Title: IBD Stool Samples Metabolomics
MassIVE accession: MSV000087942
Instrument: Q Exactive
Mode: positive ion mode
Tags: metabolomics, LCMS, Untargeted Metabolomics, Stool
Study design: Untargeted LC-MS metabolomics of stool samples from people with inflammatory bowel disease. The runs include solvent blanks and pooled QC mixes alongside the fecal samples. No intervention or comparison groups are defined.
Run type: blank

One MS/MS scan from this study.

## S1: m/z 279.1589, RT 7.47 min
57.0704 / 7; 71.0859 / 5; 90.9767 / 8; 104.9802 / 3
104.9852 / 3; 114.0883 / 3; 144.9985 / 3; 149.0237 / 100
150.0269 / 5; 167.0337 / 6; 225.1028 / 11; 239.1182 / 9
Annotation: Likely formula C16H22O4 ([M+H]+, ion C16H23O4+). Class: Benzene and substituted derivatives. (p = 0.80).
Peak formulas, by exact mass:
57.0704 C4H9+
71.0859 C5H11+
149.0237 C8H5O3+
167.0337 C8H7O4+
Structure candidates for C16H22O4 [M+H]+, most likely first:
Diisobutyl phthalate, CC(C)COC(=O)c1ccccc1C(=O)OCC(C)C: 0.30
Dibutyl phthalate, CCCCOC(=O)c1ccccc1C(=O)OCCCC: 0.11
Octyl hydrogen phthalate, CCCCCCCCOC(=O)c1ccccc1C(=O)O: 0.09
none of these: 0.50
